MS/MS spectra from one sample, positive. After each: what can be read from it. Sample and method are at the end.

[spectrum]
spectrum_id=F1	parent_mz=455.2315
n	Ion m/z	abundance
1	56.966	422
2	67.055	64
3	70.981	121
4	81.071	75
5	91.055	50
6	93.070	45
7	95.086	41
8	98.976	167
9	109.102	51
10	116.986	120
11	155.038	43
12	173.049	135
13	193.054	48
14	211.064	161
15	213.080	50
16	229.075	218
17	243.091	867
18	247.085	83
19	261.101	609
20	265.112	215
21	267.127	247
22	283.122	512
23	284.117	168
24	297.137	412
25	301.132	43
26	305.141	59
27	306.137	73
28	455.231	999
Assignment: Low-mass fragments fit 109.102 C8H13+, 93.070 C7H9+, 91.055 C7H7+, 81.071 C6H9+, 67.055 C5H7+. CE 27.5.

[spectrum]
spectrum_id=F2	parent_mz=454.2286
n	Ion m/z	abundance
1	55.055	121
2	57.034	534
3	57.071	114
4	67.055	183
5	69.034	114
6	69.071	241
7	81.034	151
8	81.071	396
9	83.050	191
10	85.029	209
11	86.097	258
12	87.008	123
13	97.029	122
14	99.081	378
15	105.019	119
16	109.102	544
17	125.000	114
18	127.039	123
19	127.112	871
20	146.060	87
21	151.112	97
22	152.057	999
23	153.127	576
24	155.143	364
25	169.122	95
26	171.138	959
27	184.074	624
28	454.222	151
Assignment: Low-mass fragments fit 171.138 C10H19O2+, 155.143 C10H19O+, 153.127 C10H17O+, 151.112 C10H15O+, 127.112 C8H15O+, 127.039 C6H7O3+, 109.102 C8H13+, 105.019 C3H5O4+, 99.081 C6H11O+, 97.029 C5H5O2+, 87.008 C3H3O3+, 86.097 C5H12N+, 85.029 C4H5O2+, 83.050 C5H7O+, 81.071 C6H9+, 81.034 C5H5O+, 69.034 C4H5O+. CE 27.5.

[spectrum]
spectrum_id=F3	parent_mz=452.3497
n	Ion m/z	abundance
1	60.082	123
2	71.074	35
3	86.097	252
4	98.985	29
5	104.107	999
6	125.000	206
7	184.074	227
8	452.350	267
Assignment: Tentatively 8-decoxyoctyl 2-(trimethylazaniumyl)ethyl phosphate, CCCCCCCCCCOCCCCCCCCOP(=O)([O-])OCC[N+](C)(C)C or a related isomer (C23H50NO5P, [M+H]+). CE 27.5.
Peak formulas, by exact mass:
- m/z 60.082 C3H10N+
- m/z 86.097 C5H12N+
- m/z 104.107 C5H14NO+
- m/z 125.000 C2H6O4P+
- m/z 184.074 C5H15NO4P+
- m/z 452.350 C23H51NO5P+ (precursor)

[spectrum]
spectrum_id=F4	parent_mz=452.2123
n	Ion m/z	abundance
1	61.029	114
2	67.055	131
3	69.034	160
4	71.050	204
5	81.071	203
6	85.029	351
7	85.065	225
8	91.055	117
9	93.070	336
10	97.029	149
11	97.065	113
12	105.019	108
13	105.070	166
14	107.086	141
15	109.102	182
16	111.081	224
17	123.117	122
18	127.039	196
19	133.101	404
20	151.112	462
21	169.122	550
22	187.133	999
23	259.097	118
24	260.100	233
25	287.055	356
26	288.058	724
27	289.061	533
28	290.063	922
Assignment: C19H34NO11+; most likely C19H30O11 as [M+NH4]+. No structure assigned. CE 27.5.
Peak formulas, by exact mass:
- m/z 61.029 C2H5O2+
- m/z 67.055 C5H7+
- m/z 69.034 C4H5O+
- m/z 71.050 C4H7O+
- m/z 81.071 C6H9+
- m/z 85.029 C4H5O2+
- m/z 85.065 C5H9O+
- m/z 91.055 C7H7+
- m/z 93.070 C7H9+
- m/z 97.029 C5H5O2+
- m/z 97.065 C6H9O+
- m/z 105.019 C3H5O4+
- m/z 105.070 C8H9+
- m/z 107.086 C8H11+
- m/z 109.102 C8H13+
- m/z 111.081 C7H11O+
- m/z 123.117 C9H15+
- m/z 127.039 C6H7O3+
- m/z 133.101 C10H13+
- m/z 151.112 C10H15O+
- m/z 169.122 C10H17O2+
- m/z 187.133 C10H19O3+
- m/z 290.063 C11H14O9+•

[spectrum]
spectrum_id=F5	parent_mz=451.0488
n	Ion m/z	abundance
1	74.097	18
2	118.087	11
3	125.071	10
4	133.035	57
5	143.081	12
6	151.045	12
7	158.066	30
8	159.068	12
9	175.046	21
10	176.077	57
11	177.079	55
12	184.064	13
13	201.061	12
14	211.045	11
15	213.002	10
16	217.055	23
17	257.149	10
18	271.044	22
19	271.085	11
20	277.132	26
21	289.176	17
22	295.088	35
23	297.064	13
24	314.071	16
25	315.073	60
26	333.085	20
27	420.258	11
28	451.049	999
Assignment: Low-mass fragments fit 143.081 C6H11N2O2+, 125.071 C6H9N2O+, 118.087 C5H12NO2+, 74.097 C4H12N+. CE 27.5.

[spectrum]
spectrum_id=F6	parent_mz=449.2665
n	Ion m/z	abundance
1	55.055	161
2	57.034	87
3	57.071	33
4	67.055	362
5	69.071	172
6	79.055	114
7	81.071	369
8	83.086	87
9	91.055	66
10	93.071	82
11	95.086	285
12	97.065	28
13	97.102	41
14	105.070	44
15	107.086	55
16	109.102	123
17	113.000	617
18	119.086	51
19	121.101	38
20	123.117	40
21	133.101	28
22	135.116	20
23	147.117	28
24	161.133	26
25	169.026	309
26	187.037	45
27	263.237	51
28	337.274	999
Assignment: Tentatively CCCCCC=CCC=CCCCCCCCC(=O)OCC(O)COP(=O)(O)OC or a related isomer (C22H41O7P, [M+H]+). CE 27.5.
Peak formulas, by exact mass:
- m/z 55.055 C4H7+
- m/z 57.034 C3H5O+
- m/z 67.055 C5H7+
- m/z 69.071 C5H9+
- m/z 79.055 C6H7+
- m/z 81.071 C6H9+
- m/z 83.086 C6H11+
- m/z 91.055 C7H7+
- m/z 93.071 C7H9+
- m/z 95.086 C7H11+
- m/z 97.102 C7H13+
- m/z 105.070 C8H9+
- m/z 107.086 C8H11+
- m/z 109.102 C8H13+
- m/z 113.000 CH6O4P+
- m/z 119.086 C9H11+
- m/z 123.117 C9H15+
- m/z 169.026 C4H10O5P+
- m/z 187.037 C4H12O6P+
- m/z 263.237 C18H31O+ (loss of C4H11O6P)
- m/z 337.274 C21H37O3+ (loss of CH5O4P)
Structure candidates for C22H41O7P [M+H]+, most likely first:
- 0.52 CCCCCC=CCC=CCCCCCCCC(=O)OCC(O)COP(=O)(O)OC
- 0.04 CCCCCC=CCC=CCCCCCCCC(=O)OC(CO)COP(=O)(O)OC (in silico)
- 0.44 none of these

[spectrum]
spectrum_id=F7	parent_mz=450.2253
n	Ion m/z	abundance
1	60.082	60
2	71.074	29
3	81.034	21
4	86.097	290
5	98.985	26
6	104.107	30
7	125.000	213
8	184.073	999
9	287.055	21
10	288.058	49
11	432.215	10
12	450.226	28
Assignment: C20H37NO8P+; most likely C20H36NO8P as [M+H]+. No structure assigned. Class: Glycerophospholipids. CE 27.5.
Peak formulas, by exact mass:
- m/z 60.082 C3H10N+
- m/z 86.097 C5H12N+
- m/z 125.000 C2H6O4P+
- m/z 184.073 C5H15NO4P+
- m/z 450.226 C20H37NO8P+ (precursor)
Structure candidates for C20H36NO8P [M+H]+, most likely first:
- 0.12 CCCC=CC(=O)OCC(COP(=O)([O-])OCC[N+](C)(C)C)OC(=O)C=CCCC (in silico)
- 0.88 none of these

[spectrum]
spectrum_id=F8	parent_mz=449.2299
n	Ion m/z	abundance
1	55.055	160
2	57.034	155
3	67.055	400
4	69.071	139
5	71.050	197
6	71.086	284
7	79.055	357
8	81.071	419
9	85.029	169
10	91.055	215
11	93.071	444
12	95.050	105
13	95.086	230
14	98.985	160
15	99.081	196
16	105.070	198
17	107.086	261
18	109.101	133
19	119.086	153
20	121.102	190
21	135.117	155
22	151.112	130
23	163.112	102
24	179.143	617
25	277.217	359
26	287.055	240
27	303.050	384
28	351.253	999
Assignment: Tentatively the lipid LPA 18:3;O (C21H37O8P, [M+H]+). CE 27.5.
Peak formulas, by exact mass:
- m/z 55.055 C4H7+
- m/z 57.034 C3H5O+
- m/z 67.055 C5H7+
- m/z 69.071 C5H9+
- m/z 71.050 C4H7O+
- m/z 71.086 C5H11+
- m/z 79.055 C6H7+
- m/z 81.071 C6H9+
- m/z 85.029 C4H5O2+
- m/z 91.055 C7H7+
- m/z 93.071 C7H9+
- m/z 95.050 C6H7O+
- m/z 95.086 C7H11+
- m/z 98.985 H4O4P+
- m/z 99.081 C6H11O+
- m/z 105.070 C8H9+
- m/z 107.086 C8H11+
- m/z 109.101 C8H13+
- m/z 119.086 C9H11+
- m/z 121.102 C9H13+
- m/z 135.117 C10H15+
- m/z 151.112 C10H15O+
- m/z 163.112 C11H15O+
- m/z 179.143 C12H19O+
- m/z 277.217 C18H29O2+ (loss of C3H9O6P)
- m/z 351.253 C21H35O4+ (loss of H3PO4)

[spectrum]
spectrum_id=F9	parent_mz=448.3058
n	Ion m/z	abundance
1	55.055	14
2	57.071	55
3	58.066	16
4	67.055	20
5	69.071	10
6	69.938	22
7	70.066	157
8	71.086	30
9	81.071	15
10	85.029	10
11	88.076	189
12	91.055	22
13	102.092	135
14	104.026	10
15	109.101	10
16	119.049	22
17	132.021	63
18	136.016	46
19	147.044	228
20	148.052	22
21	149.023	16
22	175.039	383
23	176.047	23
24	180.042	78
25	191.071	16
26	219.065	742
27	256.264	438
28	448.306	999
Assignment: Best ion formula, uncertain: C26H42NO5+. CE 27.5.
Peak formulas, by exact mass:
- m/z 57.071 C4H9+
- m/z 70.066 C4H8N+
- m/z 71.086 C5H11+
- m/z 88.076 C4H10NO+
- m/z 102.092 C5H12NO+
- m/z 147.044 C9H7O2+
- m/z 175.039 C10H7O3+
- m/z 180.042 C9H8O4+•
- m/z 219.065 C12H11O4+
- m/z 256.264 C16H34NO+ (loss of C10H8O4)
- m/z 448.306 C26H42NO5+ (precursor)

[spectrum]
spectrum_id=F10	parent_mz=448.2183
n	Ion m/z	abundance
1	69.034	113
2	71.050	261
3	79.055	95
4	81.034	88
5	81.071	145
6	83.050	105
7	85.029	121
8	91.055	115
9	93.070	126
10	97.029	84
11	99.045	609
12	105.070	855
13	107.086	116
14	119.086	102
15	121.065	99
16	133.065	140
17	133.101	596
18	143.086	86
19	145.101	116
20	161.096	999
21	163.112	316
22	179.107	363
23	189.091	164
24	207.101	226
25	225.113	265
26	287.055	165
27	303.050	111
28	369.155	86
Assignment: Best ion formula, uncertain: C20H34NO10+. CE 27.5.
Peak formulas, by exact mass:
- m/z 69.034 C4H5O+
- m/z 71.050 C4H7O+
- m/z 79.055 C6H7+
- m/z 81.034 C5H5O+
- m/z 81.071 C6H9+
- m/z 83.050 C5H7O+
- m/z 85.029 C4H5O2+
- m/z 91.055 C7H7+
- m/z 93.070 C7H9+
- m/z 97.029 C5H5O2+
- m/z 99.045 C5H7O2+
- m/z 105.070 C8H9+
- m/z 107.086 C8H11+
- m/z 119.086 C9H11+
- m/z 121.065 C8H9O+
- m/z 133.065 C9H9O+
- m/z 133.101 C10H13+
- m/z 143.086 C11H11+
- m/z 145.101 C11H13+
- m/z 161.096 C11H13O+
- m/z 163.112 C11H15O+
- m/z 179.107 C11H15O2+
- m/z 189.091 C12H13O2+
- m/z 207.101 C12H15O3+
- m/z 225.113 C12H17O4+
- m/z 369.155 C18H25O8+ (loss of C2H9NO2)

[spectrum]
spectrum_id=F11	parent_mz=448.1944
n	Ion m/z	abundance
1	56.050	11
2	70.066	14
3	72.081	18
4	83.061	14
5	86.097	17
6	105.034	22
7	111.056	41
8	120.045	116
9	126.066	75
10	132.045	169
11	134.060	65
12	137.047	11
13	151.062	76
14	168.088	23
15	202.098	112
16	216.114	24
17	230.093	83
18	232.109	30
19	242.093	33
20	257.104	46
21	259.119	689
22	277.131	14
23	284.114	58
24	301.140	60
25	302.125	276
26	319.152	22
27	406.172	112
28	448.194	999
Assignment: [M+H]+ of C19H25N7O6; best candidate, uncertain: NC1=NC2NCC(CNc3ccc(C(=O)NC(CCC(=O)O)C(=O)O)cc3)NC2C(=O)N1. Class: Carboxylic acids and derivatives. CE 27.5.
Peak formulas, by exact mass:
- m/z 111.056 C5H7N2O+
- m/z 120.045 C7H6NO+
- m/z 126.066 C5H8N3O+
- m/z 132.045 C8H6NO+
- m/z 134.060 C8H8NO+
- m/z 151.062 C6H7N4O+
- m/z 202.098 C11H12N3O+
- m/z 230.093 C12H12N3O2+
- m/z 232.109 C12H14N3O2+
- m/z 242.093 C13H12N3O2+
- m/z 257.104 C13H13N4O2+ (loss of C6H13N3O4)
- m/z 284.114 C13H18NO6+ (loss of C6H8N6)
- m/z 302.125 C14H16N5O3+ (loss of C5H10N2O3)
- m/z 406.172 C18H24N5O6+ (loss of CH2N2)
- m/z 448.194 C19H26N7O6+ (precursor)
Structure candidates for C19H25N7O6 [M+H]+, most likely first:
- 0.57 NC1=NC2NCC(CNc3ccc(C(=O)NC(CCC(=O)O)C(=O)O)cc3)NC2C(=O)N1
- 0.43 none of these

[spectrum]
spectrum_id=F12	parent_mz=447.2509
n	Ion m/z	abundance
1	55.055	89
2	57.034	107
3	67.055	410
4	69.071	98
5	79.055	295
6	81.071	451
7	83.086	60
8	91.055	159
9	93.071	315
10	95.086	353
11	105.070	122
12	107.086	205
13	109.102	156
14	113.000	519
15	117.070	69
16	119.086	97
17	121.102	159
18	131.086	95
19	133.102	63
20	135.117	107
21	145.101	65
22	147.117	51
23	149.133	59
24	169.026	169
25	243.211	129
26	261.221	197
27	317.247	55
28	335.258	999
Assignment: Best ion formula, uncertain: C22H40O7P+. CE 27.5.
Peak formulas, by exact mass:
- m/z 55.055 C4H7+
- m/z 57.034 C3H5O+
- m/z 67.055 C5H7+
- m/z 69.071 C5H9+
- m/z 79.055 C6H7+
- m/z 81.071 C6H9+
- m/z 83.086 C6H11+
- m/z 91.055 C7H7+
- m/z 93.071 C7H9+
- m/z 95.086 C7H11+
- m/z 105.070 C8H9+
- m/z 107.086 C8H11+
- m/z 109.102 C8H13+
- m/z 113.000 CH6O4P+
- m/z 117.070 C9H9+
- m/z 119.086 C9H11+
- m/z 121.102 C9H13+
- m/z 131.086 C10H11+
- m/z 133.102 C10H13+
- m/z 135.117 C10H15+
- m/z 145.101 C11H13+
- m/z 147.117 C11H15+
- m/z 149.133 C11H17+
- m/z 169.026 C4H10O5P+
- m/z 243.211 C18H27+
- m/z 261.221 C18H29O+ (loss of C4H11O6P)
- m/z 335.258 C21H35O3+ (loss of CH5O4P)
Structure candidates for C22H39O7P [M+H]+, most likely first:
- 0.17 CCC=CCC=CCC=CCCCCCCCC(=O)OCC(O)COP(=O)(O)OC (in silico)
- 0.83 none of these

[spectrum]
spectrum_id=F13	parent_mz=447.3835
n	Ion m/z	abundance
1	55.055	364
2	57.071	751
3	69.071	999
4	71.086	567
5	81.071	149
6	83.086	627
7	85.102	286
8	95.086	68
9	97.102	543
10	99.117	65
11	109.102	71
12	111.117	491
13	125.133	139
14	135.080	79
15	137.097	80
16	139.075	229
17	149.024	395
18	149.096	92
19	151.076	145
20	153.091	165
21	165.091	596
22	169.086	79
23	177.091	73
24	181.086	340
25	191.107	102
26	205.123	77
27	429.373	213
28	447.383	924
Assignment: C29H51O3+; most likely C29H50O3 as [M+H]+. No structure assigned. Class: Prenol lipids. CE 27.5.
Peak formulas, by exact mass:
- m/z 55.055 C4H7+
- m/z 57.071 C4H9+
- m/z 69.071 C5H9+
- m/z 71.086 C5H11+
- m/z 81.071 C6H9+
- m/z 83.086 C6H11+
- m/z 85.102 C6H13+
- m/z 95.086 C7H11+
- m/z 97.102 C7H13+
- m/z 99.117 C7H15+
- m/z 109.102 C8H13+
- m/z 111.117 C8H15+
- m/z 125.133 C9H17+
- m/z 135.080 C9H11O+
- m/z 137.097 C9H13O+
- m/z 139.075 C8H11O2+
- m/z 149.096 C10H13O+
- m/z 151.076 C9H11O2+
- m/z 153.091 C9H13O2+
- m/z 165.091 C10H13O2+
- m/z 169.086 C9H13O3+
- m/z 177.091 C11H13O2+
- m/z 181.086 C10H13O3+
- m/z 191.107 C12H15O2+
- m/z 205.123 C13H17O2+
- m/z 429.373 C29H49O2+ (loss of H2O)
- m/z 447.383 C29H51O3+ (precursor)
Structure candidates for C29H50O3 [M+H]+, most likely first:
- 0.30 Tocopherylquinone, CC1=C(C)C(=O)C(CCC(C)(O)CCCC(C)CCCC(C)CCCC(C)C)=C(C)C1=O
- 0.16 Cc1c(O)c(C)c2c(c1CO)OC(C)(CCCC(C)CCCC(C)CCCC(C)C)CC2
- 0.10 CC1=C(C)C2(O)OC(C)(CCCC(C)CCCC(C)CCCC(C)C)CCC2=C(C)C1=O
- 0.07 CC1=C(C)C2=C(CCC(C)(CCCC(C)CCCC(C)CCCC(C)C)O2)C(C)(O)C1=O
- 0.06 Cc1c(C)c2c(c(C)c1OO)CCC(C)(CCCC(C)CCCC(C)CCCC(C)C)O2
- 0.31 none of these

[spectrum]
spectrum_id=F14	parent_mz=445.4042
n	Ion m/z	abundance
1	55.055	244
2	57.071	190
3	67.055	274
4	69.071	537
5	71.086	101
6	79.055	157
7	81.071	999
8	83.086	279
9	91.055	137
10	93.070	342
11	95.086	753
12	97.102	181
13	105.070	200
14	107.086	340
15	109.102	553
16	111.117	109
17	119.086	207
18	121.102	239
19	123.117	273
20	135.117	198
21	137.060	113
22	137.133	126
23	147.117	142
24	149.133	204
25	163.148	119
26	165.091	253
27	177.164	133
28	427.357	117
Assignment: C30H53O2+; most likely C30H52O2 as [M+H]+. No structure assigned. CE 27.5.
Peak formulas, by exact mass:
- m/z 55.055 C4H7+
- m/z 57.071 C4H9+
- m/z 67.055 C5H7+
- m/z 69.071 C5H9+
- m/z 71.086 C5H11+
- m/z 79.055 C6H7+
- m/z 81.071 C6H9+
- m/z 83.086 C6H11+
- m/z 91.055 C7H7+
- m/z 93.070 C7H9+
- m/z 95.086 C7H11+
- m/z 97.102 C7H13+
- m/z 105.070 C8H9+
- m/z 107.086 C8H11+
- m/z 109.102 C8H13+
- m/z 111.117 C8H15+
- m/z 119.086 C9H11+
- m/z 121.102 C9H13+
- m/z 123.117 C9H15+
- m/z 135.117 C10H15+
- m/z 137.060 C8H9O2+
- m/z 137.133 C10H17+
- m/z 147.117 C11H15+
- m/z 149.133 C11H17+
- m/z 163.148 C12H19+
- m/z 165.091 C10H13O2+
- m/z 177.164 C13H21+

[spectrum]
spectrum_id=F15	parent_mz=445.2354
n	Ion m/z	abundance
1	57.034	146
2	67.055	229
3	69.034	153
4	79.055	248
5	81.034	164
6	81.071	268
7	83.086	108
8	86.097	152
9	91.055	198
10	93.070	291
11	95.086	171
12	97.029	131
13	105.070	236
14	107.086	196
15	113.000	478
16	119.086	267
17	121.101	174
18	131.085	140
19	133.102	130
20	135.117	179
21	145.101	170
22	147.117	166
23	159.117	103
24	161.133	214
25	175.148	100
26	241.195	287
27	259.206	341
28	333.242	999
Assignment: Low-mass fragments fit 161.133 C12H17+, 159.117 C12H15+, 147.117 C11H15+, 135.117 C10H15+, 133.102 C10H13+, 131.085 C10H11+, 121.101 C9H13+, 119.086 C9H11+, 107.086 C8H11+, 105.070 C8H9+, 97.029 C5H5O2+, 95.086 C7H11+, 93.070 C7H9+, 91.055 C7H7+, 86.097 C5H12N+, 83.086 C6H11+, 81.071 C6H9+, 81.034 C5H5O+, 79.055 C6H7+. CE 27.5.

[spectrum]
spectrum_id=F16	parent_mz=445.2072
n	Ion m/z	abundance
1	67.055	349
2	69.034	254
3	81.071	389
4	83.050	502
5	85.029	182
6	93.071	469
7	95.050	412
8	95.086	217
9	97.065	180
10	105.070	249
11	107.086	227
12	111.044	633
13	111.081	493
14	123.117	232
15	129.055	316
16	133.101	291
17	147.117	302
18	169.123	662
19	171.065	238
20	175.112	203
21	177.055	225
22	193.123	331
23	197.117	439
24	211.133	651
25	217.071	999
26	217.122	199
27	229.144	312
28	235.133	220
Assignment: Low-mass fragments fit 169.123 C10H17O2+, 147.117 C11H15+, 133.101 C10H13+, 129.055 C6H9O3+, 123.117 C9H15+, 111.081 C7H11O+, 111.044 C6H7O2+, 107.086 C8H11+, 105.070 C8H9+, 97.065 C6H9O+, 95.086 C7H11+, 95.050 C6H7O+, 93.071 C7H9+, 85.029 C4H5O2+, 83.050 C5H7O+, 81.071 C6H9+. CE 27.5.

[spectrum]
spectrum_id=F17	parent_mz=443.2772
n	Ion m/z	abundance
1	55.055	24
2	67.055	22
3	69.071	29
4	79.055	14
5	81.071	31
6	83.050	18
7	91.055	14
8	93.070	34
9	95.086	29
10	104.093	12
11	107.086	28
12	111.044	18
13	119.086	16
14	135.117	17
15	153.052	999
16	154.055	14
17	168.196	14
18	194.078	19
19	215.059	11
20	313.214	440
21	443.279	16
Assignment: C25H40NaO5+; most likely C25H40O5 as [M+Na]+. No structure assigned. CE 27.5.
Peak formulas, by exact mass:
- m/z 153.052 C6H10NaO3+
- m/z 313.214 C19H30NaO2+ (loss of C6H10O3)
- m/z 443.279 C25H40NaO5+ (precursor)

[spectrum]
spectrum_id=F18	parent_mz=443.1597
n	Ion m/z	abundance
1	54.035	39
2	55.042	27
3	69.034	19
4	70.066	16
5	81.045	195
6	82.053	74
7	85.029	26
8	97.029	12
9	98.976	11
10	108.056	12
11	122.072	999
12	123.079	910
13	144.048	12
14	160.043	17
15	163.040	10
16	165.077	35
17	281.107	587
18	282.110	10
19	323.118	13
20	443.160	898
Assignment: Best ion formula, uncertain: C18H27N4O7S+. CE 27.5.
Peak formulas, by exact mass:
- m/z 81.045 C4H5N2+
- m/z 122.072 C6H8N3+
- m/z 123.079 C6H9N3+•
- m/z 281.107 C12H17N4O2S+ (loss of C6H10O5)
- m/z 443.160 C18H27N4O7S+ (precursor)
Structure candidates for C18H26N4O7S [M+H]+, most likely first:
- 0.17 Cc1ncc(Cn2c(C)c(CCOC3OC(CO)C(O)C(O)C3O)sc2=O)c(N)n1 (in silico)
- 0.83 none of these

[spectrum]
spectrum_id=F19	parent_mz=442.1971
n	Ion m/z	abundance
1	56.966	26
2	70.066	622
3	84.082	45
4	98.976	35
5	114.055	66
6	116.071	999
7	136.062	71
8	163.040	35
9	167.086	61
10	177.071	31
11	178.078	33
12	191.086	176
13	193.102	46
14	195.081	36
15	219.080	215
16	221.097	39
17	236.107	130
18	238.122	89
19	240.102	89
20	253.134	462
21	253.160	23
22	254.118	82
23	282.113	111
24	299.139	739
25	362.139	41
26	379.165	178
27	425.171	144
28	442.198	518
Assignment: Tentatively Tyr-Tyr-Pro, NC(Cc1ccc(O)cc1)C(=O)NC(Cc1ccc(O)cc1)C(=O)N1CCCC1C(=O)O or a related isomer (C23H27N3O6, [M+H]+). Class: Carboxylic acids and derivatives. CE 27.5.
Peak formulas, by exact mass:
- m/z 70.066 C4H8N+
- m/z 84.082 C5H10N+
- m/z 114.055 C5H8NO2+
- m/z 116.071 C5H10NO2+
- m/z 167.086 C13H11+
- m/z 191.086 C15H11+
- m/z 193.102 C15H13+
- m/z 219.080 C16H11O+
- m/z 236.107 C16H14NO+
- m/z 238.122 C16H16NO+
- m/z 240.102 C15H14NO2+
- m/z 253.134 C16H17N2O+ (loss of C7H11NO5)
- m/z 254.118 C16H16NO2+ (loss of C7H12N2O4)
- m/z 282.113 C17H16NO3+ (loss of C6H12N2O3)
- m/z 299.139 C17H19N2O3+ (loss of C6H9NO3)
- m/z 362.139 C22H20NO4+ (loss of CH8N2O2)
- m/z 379.165 C22H23N2O4+ (loss of CH5NO2)
- m/z 425.171 C23H25N2O6+ (loss of NH3)
- m/z 442.198 C23H28N3O6+ (precursor)

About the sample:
Organism listed for the study: Calystegia hederacea
MS platform: Q Exactive
Data set: Reference metabolome of Calystegia hederacea, several tissues, redundant spectra removed
